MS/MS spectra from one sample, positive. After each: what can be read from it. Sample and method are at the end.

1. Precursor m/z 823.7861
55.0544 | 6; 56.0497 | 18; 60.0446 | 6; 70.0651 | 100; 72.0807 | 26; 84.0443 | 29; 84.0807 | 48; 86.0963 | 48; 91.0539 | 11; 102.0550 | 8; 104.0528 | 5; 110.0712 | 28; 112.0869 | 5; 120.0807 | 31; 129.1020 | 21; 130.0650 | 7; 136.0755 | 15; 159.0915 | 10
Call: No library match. No formula scored well. By mass alone: 159.0915 C10H11N2+, 130.0650 C9H8N+, 112.0869 C5H10N3+, 110.0712 C5H8N3+, 102.0550 C4H8NO2+, 91.0539 C7H7+, 86.0963 C5H12N+, 84.0807 C5H10N+, 84.0443 C4H6NO+, 72.0807 C4H10N+, 70.0651 C4H8N+, 60.0446 C2H6NO+, 56.0497 C3H6N+, 55.0544 C4H7+. Often a marker: 110.0712 (histidine immonium), 86.0963 (leucine or isoleucine immonium), 84.0807 (lysine or pipecolate immonium); isomers are possible. Elutes at 5.3 min.

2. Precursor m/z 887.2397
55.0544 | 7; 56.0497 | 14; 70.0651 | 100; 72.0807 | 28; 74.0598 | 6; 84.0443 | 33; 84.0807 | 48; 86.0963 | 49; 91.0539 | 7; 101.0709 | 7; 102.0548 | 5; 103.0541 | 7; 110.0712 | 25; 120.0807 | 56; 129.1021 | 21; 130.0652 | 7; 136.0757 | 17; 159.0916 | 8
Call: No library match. No formula scored well. By mass alone: 159.0916 C10H11N2+, 130.0652 C9H8N+, 110.0712 C5H8N3+, 103.0541 C8H7+, 102.0548 C4H8NO2+, 101.0709 C4H9N2O+, 91.0539 C7H7+, 86.0963 C5H12N+, 84.0807 C5H10N+, 84.0443 C4H6NO+, 74.0598 C3H8NO+, 72.0807 C4H10N+, 70.0651 C4H8N+, 56.0497 C3H6N+, 55.0544 C4H7+. Often a marker: 110.0712 (histidine immonium), 86.0963 (leucine or isoleucine immonium), 84.0807 (lysine or pipecolate immonium); isomers are possible. Elutes at 5.3 min.

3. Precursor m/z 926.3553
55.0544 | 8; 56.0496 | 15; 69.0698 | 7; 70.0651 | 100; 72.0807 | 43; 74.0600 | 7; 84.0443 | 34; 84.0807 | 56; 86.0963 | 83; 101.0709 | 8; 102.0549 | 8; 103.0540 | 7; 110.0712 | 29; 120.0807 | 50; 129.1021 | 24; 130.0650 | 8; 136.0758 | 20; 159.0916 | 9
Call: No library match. No formula scored well. By mass alone: 159.0916 C10H11N2+, 130.0650 C9H8N+, 110.0712 C5H8N3+, 103.0540 C8H7+, 102.0549 C4H8NO2+, 101.0709 C4H9N2O+, 86.0963 C5H12N+, 84.0807 C5H10N+, 84.0443 C4H6NO+, 74.0600 C3H8NO+, 72.0807 C4H10N+, 70.0651 C4H8N+, 69.0698 C5H9+, 56.0496 C3H6N+, 55.0544 C4H7+. Often a marker: 110.0712 (histidine immonium), 86.0963 (leucine or isoleucine immonium), 84.0807 (lysine or pipecolate immonium); isomers are possible. Elutes at 5.3 min.

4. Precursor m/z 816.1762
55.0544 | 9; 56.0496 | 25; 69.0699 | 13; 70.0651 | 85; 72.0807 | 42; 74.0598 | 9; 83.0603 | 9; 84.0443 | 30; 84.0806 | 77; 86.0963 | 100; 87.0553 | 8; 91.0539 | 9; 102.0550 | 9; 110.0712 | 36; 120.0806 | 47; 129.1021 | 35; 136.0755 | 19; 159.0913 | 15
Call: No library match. No formula scored well. By mass alone: 159.0913 C10H11N2+, 110.0712 C5H8N3+, 102.0550 C4H8NO2+, 91.0539 C7H7+, 87.0553 C3H7N2O+, 86.0963 C5H12N+, 84.0806 C5H10N+, 84.0443 C4H6NO+, 83.0603 C4H7N2+, 74.0598 C3H8NO+, 72.0807 C4H10N+, 70.0651 C4H8N+, 69.0699 C5H9+, 56.0496 C3H6N+, 55.0544 C4H7+. Often a marker: 110.0712 (histidine immonium), 86.0963 (leucine or isoleucine immonium), 84.0806 (lysine or pipecolate immonium); isomers are possible. Elutes at 5.3 min.

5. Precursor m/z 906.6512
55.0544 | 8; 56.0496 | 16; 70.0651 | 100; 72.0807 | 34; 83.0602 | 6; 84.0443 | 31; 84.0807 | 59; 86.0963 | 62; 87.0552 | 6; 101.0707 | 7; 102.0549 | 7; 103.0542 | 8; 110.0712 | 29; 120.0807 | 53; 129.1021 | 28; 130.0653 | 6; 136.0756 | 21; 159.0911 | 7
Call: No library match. No formula scored well. By mass alone: 159.0911 C10H11N2+, 130.0653 C9H8N+, 110.0712 C5H8N3+, 103.0542 C8H7+, 102.0549 C4H8NO2+, 101.0707 C4H9N2O+, 87.0552 C3H7N2O+, 86.0963 C5H12N+, 84.0807 C5H10N+, 84.0443 C4H6NO+, 83.0602 C4H7N2+, 72.0807 C4H10N+, 70.0651 C4H8N+, 56.0496 C3H6N+, 55.0544 C4H7+. Often a marker: 110.0712 (histidine immonium), 86.0963 (leucine or isoleucine immonium), 84.0807 (lysine or pipecolate immonium); isomers are possible. Elutes at 5.3 min.

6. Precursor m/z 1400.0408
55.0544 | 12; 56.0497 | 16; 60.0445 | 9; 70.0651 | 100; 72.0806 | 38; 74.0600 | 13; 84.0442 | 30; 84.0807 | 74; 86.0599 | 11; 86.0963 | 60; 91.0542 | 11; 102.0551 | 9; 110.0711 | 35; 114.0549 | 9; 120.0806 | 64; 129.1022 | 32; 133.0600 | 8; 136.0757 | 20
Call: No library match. No formula scored well. By mass alone: 114.0549 C5H8NO2+, 110.0711 C5H8N3+, 102.0551 C4H8NO2+, 91.0542 C7H7+, 86.0963 C5H12N+, 86.0599 C4H8NO+, 84.0807 C5H10N+, 84.0442 C4H6NO+, 74.0600 C3H8NO+, 72.0806 C4H10N+, 70.0651 C4H8N+, 60.0445 C2H6NO+, 56.0497 C3H6N+, 55.0544 C4H7+. Often a marker: 110.0711 (histidine immonium), 86.0963 (leucine or isoleucine immonium), 84.0807 (lysine or pipecolate immonium); isomers are possible. Elutes at 5.3 min.

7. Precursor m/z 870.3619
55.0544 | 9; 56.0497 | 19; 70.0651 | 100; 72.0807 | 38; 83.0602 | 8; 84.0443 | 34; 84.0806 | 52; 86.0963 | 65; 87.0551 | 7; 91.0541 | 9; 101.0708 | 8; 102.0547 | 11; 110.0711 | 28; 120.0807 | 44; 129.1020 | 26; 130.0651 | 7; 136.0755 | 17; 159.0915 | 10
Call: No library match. No formula scored well. By mass alone: 159.0915 C10H11N2+, 130.0651 C9H8N+, 110.0711 C5H8N3+, 102.0547 C4H8NO2+, 101.0708 C4H9N2O+, 91.0541 C7H7+, 87.0551 C3H7N2O+, 86.0963 C5H12N+, 84.0806 C5H10N+, 84.0443 C4H6NO+, 83.0602 C4H7N2+, 72.0807 C4H10N+, 70.0651 C4H8N+, 56.0497 C3H6N+, 55.0544 C4H7+. Often a marker: 110.0711 (histidine immonium), 86.0963 (leucine or isoleucine immonium), 84.0806 (lysine or pipecolate immonium); isomers are possible. Elutes at 5.3 min.

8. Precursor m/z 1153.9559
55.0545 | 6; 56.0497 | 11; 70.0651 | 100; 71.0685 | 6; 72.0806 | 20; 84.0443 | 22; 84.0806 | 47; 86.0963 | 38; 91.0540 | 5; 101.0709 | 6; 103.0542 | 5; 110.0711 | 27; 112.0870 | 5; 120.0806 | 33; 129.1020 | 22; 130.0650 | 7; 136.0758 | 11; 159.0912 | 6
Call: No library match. No formula scored well. By mass alone: 159.0912 C10H11N2+, 130.0650 C9H8N+, 110.0711 C5H8N3+, 101.0709 C4H9N2O+, 91.0540 C7H7+, 86.0963 C5H12N+, 84.0806 C5H10N+, 84.0443 C4H6NO+, 72.0806 C4H10N+, 70.0651 C4H8N+, 56.0497 C3H6N+, 55.0545 C4H7+. Often a marker: 110.0711 (histidine immonium), 86.0963 (leucine or isoleucine immonium), 84.0806 (lysine or pipecolate immonium); isomers are possible. Elutes at 5.3 min.

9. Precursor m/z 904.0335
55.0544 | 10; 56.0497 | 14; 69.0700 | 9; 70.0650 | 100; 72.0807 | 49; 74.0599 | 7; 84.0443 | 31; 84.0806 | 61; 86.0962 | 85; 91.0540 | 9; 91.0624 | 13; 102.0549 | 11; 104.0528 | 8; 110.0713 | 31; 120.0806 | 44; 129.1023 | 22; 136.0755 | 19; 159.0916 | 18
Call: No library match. No formula scored well. By mass alone: 159.0916 C10H11N2+, 110.0713 C5H8N3+, 102.0549 C4H8NO2+, 91.0540 C7H7+, 86.0962 C5H12N+, 84.0806 C5H10N+, 84.0443 C4H6NO+, 74.0599 C3H8NO+, 72.0807 C4H10N+, 70.0650 C4H8N+, 69.0700 C5H9+, 56.0497 C3H6N+, 55.0544 C4H7+. Often a marker: 159.0916 (tryptophan immonium), 110.0713 (histidine immonium), 86.0962 (leucine or isoleucine immonium); isomers are possible. Elutes at 5.3 min.

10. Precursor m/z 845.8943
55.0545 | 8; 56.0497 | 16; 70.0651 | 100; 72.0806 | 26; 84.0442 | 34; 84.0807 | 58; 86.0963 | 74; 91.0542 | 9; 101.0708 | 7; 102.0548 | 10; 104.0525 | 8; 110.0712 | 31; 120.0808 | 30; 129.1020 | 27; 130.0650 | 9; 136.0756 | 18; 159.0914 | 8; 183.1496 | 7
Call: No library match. No formula scored well. By mass alone: 159.0914 C10H11N2+, 130.0650 C9H8N+, 110.0712 C5H8N3+, 102.0548 C4H8NO2+, 101.0708 C4H9N2O+, 91.0542 C7H7+, 86.0963 C5H12N+, 84.0807 C5H10N+, 84.0442 C4H6NO+, 72.0806 C4H10N+, 70.0651 C4H8N+, 56.0497 C3H6N+, 55.0545 C4H7+. Often a marker: 110.0712 (histidine immonium), 86.0963 (leucine or isoleucine immonium), 84.0807 (lysine or pipecolate immonium); isomers are possible. Elutes at 5.3 min.

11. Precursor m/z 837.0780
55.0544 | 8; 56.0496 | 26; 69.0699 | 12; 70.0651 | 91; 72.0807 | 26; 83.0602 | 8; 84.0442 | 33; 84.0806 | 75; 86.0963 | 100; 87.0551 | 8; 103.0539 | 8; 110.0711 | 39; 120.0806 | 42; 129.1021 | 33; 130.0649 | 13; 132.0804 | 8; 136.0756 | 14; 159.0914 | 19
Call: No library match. No formula scored well. By mass alone: 159.0914 C10H11N2+, 132.0804 C9H10N+, 130.0649 C9H8N+, 110.0711 C5H8N3+, 103.0539 C8H7+, 87.0551 C3H7N2O+, 86.0963 C5H12N+, 84.0806 C5H10N+, 84.0442 C4H6NO+, 83.0602 C4H7N2+, 72.0807 C4H10N+, 70.0651 C4H8N+, 69.0699 C5H9+, 56.0496 C3H6N+, 55.0544 C4H7+. Often a marker: 159.0914 (tryptophan immonium), 110.0711 (histidine immonium), 86.0963 (leucine or isoleucine immonium); isomers are possible. Elutes at 5.3 min.

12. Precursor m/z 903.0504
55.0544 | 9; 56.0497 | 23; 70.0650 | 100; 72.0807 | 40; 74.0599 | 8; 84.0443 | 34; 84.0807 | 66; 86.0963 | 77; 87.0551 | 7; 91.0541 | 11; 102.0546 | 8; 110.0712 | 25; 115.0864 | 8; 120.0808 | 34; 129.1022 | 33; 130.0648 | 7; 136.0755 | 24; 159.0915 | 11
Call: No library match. No formula scored well. By mass alone: 159.0915 C10H11N2+, 130.0648 C9H8N+, 115.0864 C5H11N2O+, 110.0712 C5H8N3+, 102.0546 C4H8NO2+, 91.0541 C7H7+, 87.0551 C3H7N2O+, 86.0963 C5H12N+, 84.0807 C5H10N+, 84.0443 C4H6NO+, 74.0599 C3H8NO+, 72.0807 C4H10N+, 70.0650 C4H8N+, 56.0497 C3H6N+, 55.0544 C4H7+. Often a marker: 110.0712 (histidine immonium), 86.0963 (leucine or isoleucine immonium), 84.0807 (lysine or pipecolate immonium); isomers are possible. Elutes at 5.3 min.

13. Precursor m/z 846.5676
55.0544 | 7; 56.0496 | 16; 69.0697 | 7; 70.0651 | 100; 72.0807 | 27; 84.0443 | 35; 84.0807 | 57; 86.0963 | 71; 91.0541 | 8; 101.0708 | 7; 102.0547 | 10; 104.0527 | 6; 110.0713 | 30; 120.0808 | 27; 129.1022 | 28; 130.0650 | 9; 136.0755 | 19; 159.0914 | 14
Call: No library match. No formula scored well. By mass alone: 159.0914 C10H11N2+, 130.0650 C9H8N+, 110.0713 C5H8N3+, 102.0547 C4H8NO2+, 101.0708 C4H9N2O+, 91.0541 C7H7+, 86.0963 C5H12N+, 84.0807 C5H10N+, 84.0443 C4H6NO+, 72.0807 C4H10N+, 70.0651 C4H8N+, 69.0697 C5H9+, 56.0496 C3H6N+, 55.0544 C4H7+. Often a marker: 110.0713 (histidine immonium), 86.0963 (leucine or isoleucine immonium), 84.0807 (lysine or pipecolate immonium); isomers are possible. Elutes at 5.3 min.

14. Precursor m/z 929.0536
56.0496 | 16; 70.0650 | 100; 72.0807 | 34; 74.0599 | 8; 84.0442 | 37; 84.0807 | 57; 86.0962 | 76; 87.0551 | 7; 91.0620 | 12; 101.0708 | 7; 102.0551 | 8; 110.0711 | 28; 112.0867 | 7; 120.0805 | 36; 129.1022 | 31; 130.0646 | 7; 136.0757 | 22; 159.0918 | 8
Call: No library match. No formula scored well. By mass alone: 159.0918 C10H11N2+, 130.0646 C9H8N+, 112.0867 C5H10N3+, 110.0711 C5H8N3+, 102.0551 C4H8NO2+, 101.0708 C4H9N2O+, 87.0551 C3H7N2O+, 86.0962 C5H12N+, 84.0807 C5H10N+, 84.0442 C4H6NO+, 74.0599 C3H8NO+, 72.0807 C4H10N+, 70.0650 C4H8N+, 56.0496 C3H6N+. Often a marker: 110.0711 (histidine immonium), 86.0962 (leucine or isoleucine immonium), 84.0807 (lysine or pipecolate immonium); isomers are possible. Elutes at 5.3 min.

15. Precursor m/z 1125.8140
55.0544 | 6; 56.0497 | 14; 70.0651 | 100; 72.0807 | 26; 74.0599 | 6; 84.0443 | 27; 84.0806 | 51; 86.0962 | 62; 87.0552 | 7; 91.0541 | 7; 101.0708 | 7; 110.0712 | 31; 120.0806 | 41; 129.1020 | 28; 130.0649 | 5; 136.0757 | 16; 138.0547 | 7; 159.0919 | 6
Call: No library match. No formula scored well. By mass alone: 159.0919 C10H11N2+, 138.0547 C7H8NO2+, 130.0649 C9H8N+, 110.0712 C5H8N3+, 101.0708 C4H9N2O+, 91.0541 C7H7+, 87.0552 C3H7N2O+, 86.0962 C5H12N+, 84.0806 C5H10N+, 84.0443 C4H6NO+, 74.0599 C3H8NO+, 72.0807 C4H10N+, 70.0651 C4H8N+, 56.0497 C3H6N+, 55.0544 C4H7+. Often a marker: 110.0712 (histidine immonium), 86.0962 (leucine or isoleucine immonium), 84.0806 (lysine or pipecolate immonium); isomers are possible. Elutes at 5.3 min.

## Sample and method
Sample origin: Mus musculus
Mass spectrometer: Q Exactive
Run details: material: feces; extract: 70% methanol; genotype: Baat knockout
Dataset: BAAT knockout mouse metabolome
Tags: Mouse, bile acid, BAAT
